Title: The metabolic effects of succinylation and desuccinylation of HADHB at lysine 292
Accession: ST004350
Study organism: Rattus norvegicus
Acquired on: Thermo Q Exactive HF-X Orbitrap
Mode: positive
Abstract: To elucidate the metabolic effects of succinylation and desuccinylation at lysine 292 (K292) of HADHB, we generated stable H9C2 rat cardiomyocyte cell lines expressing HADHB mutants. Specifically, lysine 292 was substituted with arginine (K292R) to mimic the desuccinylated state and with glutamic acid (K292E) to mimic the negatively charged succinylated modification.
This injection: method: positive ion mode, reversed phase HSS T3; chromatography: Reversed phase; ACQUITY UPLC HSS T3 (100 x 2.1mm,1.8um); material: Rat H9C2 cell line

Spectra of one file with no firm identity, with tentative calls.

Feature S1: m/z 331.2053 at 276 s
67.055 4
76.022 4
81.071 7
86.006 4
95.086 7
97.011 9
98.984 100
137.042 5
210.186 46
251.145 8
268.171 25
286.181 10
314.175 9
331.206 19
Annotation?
Best ion formula, uncertain: C16H31N2O3S+. This scan alone may not settle the call.

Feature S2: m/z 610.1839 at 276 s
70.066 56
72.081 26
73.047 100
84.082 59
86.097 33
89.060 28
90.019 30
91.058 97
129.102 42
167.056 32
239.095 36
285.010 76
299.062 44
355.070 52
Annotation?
Likely siloxane background ion. Estimated probability 0.95.

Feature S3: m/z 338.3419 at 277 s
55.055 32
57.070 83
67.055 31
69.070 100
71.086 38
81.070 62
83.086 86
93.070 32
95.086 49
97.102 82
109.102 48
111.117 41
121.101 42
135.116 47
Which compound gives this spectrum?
Tentatively the lipid FA 22:1 amide (C22H43NO, [M+H]+). Estimated probability 0.56.
Fragment ions: 121.101 = C9H13+; 111.117 = C8H15+; 109.102 = C8H13+; 97.102 = C7H13+; 95.086 = C7H11+; 93.070 = C7H9+; 83.086 = C6H11+; 81.070 = C6H9+; 71.086 = C5H11+; 69.070 = C5H9+; 67.055 = C5H7+; 57.070 = C4H9+; 55.055 = C4H7+

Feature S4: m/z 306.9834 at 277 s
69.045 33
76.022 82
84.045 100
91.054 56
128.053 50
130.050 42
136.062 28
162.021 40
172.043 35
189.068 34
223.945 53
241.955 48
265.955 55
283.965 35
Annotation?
Fragments with one fitting formula: 91.054 C7H7+, 84.045 C4H6NO+, 69.045 C3H5N2+.

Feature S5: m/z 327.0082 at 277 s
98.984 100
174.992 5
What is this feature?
Best ion formula, uncertain: C9H19Cl3O4P+. Class: Organic phosphoric acids and derivatives. Estimated probability 0.88.
Structure candidates for C9H18Cl3O4P [M+H]+, most likely first: Tris(1-chloro-2-propyl)phosphate, CC(CCl)OP(=O)(OC(C)CCl)OC(C)CCl, p=0.30; Tris(2-chloropropyl) phosphate, CC(Cl)COP(=O)(OCC(C)Cl)OCC(C)Cl, p=0.04; not listed, p=0.66

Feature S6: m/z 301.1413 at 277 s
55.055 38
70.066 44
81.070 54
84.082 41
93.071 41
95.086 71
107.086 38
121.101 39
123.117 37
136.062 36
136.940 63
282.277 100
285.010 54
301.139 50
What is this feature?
Fragments with one fitting formula: 136.062 C5H6N5+, 123.117 C9H15+, 107.086 C8H11+, 95.086 C7H11+, 84.082 C5H10N+, 81.070 C6H9+, 70.066 C4H8N+, 55.055 C4H7+.

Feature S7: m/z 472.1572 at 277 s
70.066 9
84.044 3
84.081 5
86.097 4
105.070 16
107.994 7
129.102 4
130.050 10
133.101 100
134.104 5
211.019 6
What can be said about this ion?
Fragments with one fitting formula: 130.050 C5H8NO3+, 105.070 C8H9+, 84.081 C5H10N+, 70.066 C4H8N+.

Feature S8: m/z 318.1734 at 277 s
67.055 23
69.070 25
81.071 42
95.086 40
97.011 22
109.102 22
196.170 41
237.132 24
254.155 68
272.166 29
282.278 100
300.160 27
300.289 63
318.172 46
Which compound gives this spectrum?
Best ion formula, uncertain: C15H28NO4S+. The call may need more than this one scan. Estimated probability 0.57.
Fragment ions: 318.172 = precursor; 237.132 = C14H21OS+ loss of CH7NO3; 196.170 = C12H22NO+ loss of C3H6O3S; 109.102 = C8H13+; 97.011 = C5H5S+; 95.086 = C7H11+; 81.071 = C6H9+; 69.070 = C5H9+; 67.055 = C5H7+

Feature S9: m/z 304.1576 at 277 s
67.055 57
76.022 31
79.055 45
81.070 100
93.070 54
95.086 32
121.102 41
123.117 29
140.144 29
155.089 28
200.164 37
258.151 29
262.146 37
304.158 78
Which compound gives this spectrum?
Best ion formula, uncertain: C14H26NO4S+. Estimated probability 0.82.
Fragment ions: 304.158 = precursor; 155.089 = C9H15S+ loss of C5H11NO4; 140.144 = C9H18N+ loss of C5H8O4S; 123.117 = C9H15+ loss of C5H11NO4S; 121.102 = C9H13+ loss of C5H13NO4S; 95.086 = C7H11+; 93.070 = C7H9+; 81.070 = C6H9+; 79.055 = C6H7+; 76.022 = C2H6NS+; 67.055 = C5H7+

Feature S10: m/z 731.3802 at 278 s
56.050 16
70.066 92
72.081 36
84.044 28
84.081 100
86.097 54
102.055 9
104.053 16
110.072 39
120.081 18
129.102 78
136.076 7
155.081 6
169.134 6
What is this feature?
Fragments with one fitting formula: 169.134 C9H17N2O+, 136.076 C8H10NO+, 120.081 C8H10N+, 110.072 C5H8N3+, 102.055 C4H8NO2+, 86.097 C5H12N+, 84.081 C5H10N+, 84.044 C4H6NO+, 72.081 C4H10N+, 70.066 C4H8N+, 56.050 C3H6N+.

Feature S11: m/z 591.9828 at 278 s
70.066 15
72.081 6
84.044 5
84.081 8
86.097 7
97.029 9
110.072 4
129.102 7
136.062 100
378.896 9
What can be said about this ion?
Fragments with one fitting formula: 136.062 C5H6N5+, 97.029 C5H5O2+, 86.097 C5H12N+, 84.081 C5H10N+, 72.081 C4H10N+, 70.066 C4H8N+.

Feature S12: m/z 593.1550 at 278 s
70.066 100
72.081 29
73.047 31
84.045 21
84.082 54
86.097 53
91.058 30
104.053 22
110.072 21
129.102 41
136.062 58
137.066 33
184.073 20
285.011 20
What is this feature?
Fragments with one fitting formula: 136.062 C5H6N5+, 110.072 C5H8N3+, 86.097 C5H12N+, 84.082 C5H10N+, 84.045 C4H6NO+, 72.081 C4H10N+, 70.066 C4H8N+.

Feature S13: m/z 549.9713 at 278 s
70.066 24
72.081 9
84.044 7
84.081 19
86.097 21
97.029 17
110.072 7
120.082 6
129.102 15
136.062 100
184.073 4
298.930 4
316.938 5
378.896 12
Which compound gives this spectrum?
Fragments with one fitting formula: 136.062 C5H6N5+, 120.082 C8H10N+, 110.072 C5H8N3+, 97.029 C5H5O2+, 86.097 C5H12N+, 84.081 C5H10N+, 84.044 C4H6NO+, 72.081 C4H10N+, 70.066 C4H8N+.

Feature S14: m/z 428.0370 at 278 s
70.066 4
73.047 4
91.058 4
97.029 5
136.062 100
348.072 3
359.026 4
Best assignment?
[M+H]+ of C10H15N5O10P2; probably Adenosine 5'-diphosphate, Nc1ncnc2c1ncn2C1OC(COP(=O)(O)OP(=O)(O)O)C(O)C1O or a near isomer. Class: Purine nucleotides. Estimated probability 0.75.
Fragment ions: 136.062 = C5H6N5+; 97.029 = C5H5O2+
Structure candidates for C10H15N5O10P2 [M+H]+, most likely first: Adenosine 5'-diphosphate, Nc1ncnc2c1ncn2C1OC(COP(=O)(O)OP(=O)(O)O)C(O)C1O, p=0.36; Adenosine 3',5'-diphosphate, Nc1ncnc2c1ncn2C1OC(COP(=O)(O)O)C(OP(=O)(O)O)C1O, p=0.06; not listed, p=0.58

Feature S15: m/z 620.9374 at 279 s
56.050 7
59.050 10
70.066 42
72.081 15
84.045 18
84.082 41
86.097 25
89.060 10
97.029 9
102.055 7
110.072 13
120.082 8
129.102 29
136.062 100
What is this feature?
Fragments with one fitting formula: 120.082 C8H10N+, 110.072 C5H8N3+, 97.029 C5H5O2+, 89.060 C4H9O2+, 86.097 C5H12N+, 84.082 C5H10N+, 84.045 C4H6NO+, 72.081 C4H10N+, 70.066 C4H8N+, 59.050 C3H7O+.
